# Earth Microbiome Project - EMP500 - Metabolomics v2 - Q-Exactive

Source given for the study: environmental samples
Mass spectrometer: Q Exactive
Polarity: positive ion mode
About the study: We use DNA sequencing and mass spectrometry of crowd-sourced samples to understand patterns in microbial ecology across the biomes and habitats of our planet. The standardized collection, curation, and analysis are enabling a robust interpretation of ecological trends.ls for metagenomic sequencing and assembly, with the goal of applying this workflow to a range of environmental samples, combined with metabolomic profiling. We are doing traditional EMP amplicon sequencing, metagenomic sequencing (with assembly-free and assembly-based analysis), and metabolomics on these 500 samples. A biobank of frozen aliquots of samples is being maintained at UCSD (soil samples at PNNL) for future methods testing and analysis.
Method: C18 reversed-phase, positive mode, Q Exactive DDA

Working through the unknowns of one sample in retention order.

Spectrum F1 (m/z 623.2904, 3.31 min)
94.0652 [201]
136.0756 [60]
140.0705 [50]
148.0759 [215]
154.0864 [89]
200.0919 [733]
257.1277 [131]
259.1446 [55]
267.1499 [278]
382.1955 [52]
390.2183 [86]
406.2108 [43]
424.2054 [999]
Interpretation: Low-mass fragments fit 154.0864 C8H12NO2+, 136.0756 C8H10NO+, 94.0652 C6H8N+. No formula scored well. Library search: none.

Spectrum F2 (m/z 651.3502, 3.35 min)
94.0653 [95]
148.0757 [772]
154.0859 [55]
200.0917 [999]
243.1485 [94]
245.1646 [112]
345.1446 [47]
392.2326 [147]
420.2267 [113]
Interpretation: Low-mass fragments fit 154.0859 C8H12NO2+, 94.0653 C6H8N+. No formula scored well. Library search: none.

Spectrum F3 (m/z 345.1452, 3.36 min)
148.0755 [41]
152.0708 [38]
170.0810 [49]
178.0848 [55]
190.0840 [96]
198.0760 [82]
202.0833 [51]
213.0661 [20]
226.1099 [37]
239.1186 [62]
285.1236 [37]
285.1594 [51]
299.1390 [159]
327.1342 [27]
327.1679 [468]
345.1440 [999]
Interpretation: Precursor loses CH2O2 to 299.1390. Low-mass fragments fit 170.0810 C8H12NO3+, 152.0708 C8H10NO2+. No formula scored well. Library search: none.

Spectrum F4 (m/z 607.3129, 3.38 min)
94.0652 [228] = C6H8N+
120.0808 [77] = C8H10N+
136.0755 [102] = C8H10NO+
148.0757 [999] = C9H10NO+
149.0833 [61]
154.0863 [106] = C8H12NO2+
170.0817 [62] = C8H12NO3+
198.0762 [296] = C9H12NO4+
200.0919 [921] = C9H14NO4+
243.1498 [163] = C15H19N2O+
245.1639 [57]
255.1491 [105] = C16H19N2O+
257.1654 [208] = C16H21N2O+
258.1485 [282] = C16H20NO2+
259.1439 [317] = C15H19N2O2+
260.1518 [94]
261.1598 [406] = C15H21N2O2+
273.1594 [75] = C16H21N2O2+
299.1387 [100] = C17H19N2O3+
345.1449 [751] = C18H21N2O5+
390.2197 [135] = C26H30O3+•
408.2290 [366] = C24H30N3O3+
Interpretation: [M+H]+ of C33H42N4O7; a weak lead is C=CC1=C(C)C(Cc2[nH]c(Cc3[nH]c(C=C4NC(=O)C(C)C4CC)c(C)c3CC(O)C(=O)O)c(CCC(=O)O)c2C)NC1=O or something close to it. Confidence 0.52.

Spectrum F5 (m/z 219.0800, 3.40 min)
58.9954 [44] = C2H3S+
70.0655 [276] = C4H8N+
76.0218 [430] = C2H6NS+
86.0965 [54] = C5H12N+
116.0706 [999] = C5H10NO2+
156.0477 [313] = C7H10NOS+
202.0532 [224] = C8H12NO3S+
219.0799 [97] = C8H15N2O3S+ precursor
Interpretation: Likely Cysteinyl-Proline, NC(CS)C(=O)N1CCCC1C(=O)O or a close isomer (C8H14N2O3S, [M+H]+). Confidence 0.72.
Ranked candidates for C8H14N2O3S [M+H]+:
- Cysteinyl-Proline, NC(CS)C(=O)N1CCCC1C(=O)O (72%)
- not listed (28%)

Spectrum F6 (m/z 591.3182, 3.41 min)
94.0652 [179] = C6H8N+
136.0757 [46] = C8H10NO+
148.0757 [782] = C9H10NO+
154.0863 [88] = C8H12NO2+
200.0917 [999] = C9H14NO4+
243.1493 [171] = C15H19N2O+
244.1572 [72]
245.1649 [191] = C15H21N2O+
257.1646 [91] = C16H21N2O+
392.2337 [140] = C24H30N3O2+
Interpretation: Likely formula C33H42N4O6 ([M+H]+, ion C33H43N4O6+). Confidence 0.71.

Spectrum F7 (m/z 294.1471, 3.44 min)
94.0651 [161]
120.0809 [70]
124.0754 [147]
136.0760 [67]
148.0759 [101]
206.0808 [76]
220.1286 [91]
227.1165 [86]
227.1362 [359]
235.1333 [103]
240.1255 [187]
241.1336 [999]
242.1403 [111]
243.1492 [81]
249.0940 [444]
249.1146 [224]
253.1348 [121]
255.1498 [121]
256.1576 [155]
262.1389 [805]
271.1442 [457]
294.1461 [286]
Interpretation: Tentative composition C17H21NNaO2+. Another ion of the same compound would help confirm this. Some main peaks are unassigned, so the spectrum may be mixed.

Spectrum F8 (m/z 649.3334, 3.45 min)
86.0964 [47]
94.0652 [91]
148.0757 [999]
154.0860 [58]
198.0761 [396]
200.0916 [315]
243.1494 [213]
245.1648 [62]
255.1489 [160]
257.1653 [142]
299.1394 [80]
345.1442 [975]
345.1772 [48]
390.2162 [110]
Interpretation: Low-mass fragments fit 154.0860 C8H12NO2+, 94.0652 C6H8N+. Ranked ion formulas (unconfirmed): C33H49N2O11+ (score 0.34, explains 90%). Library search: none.
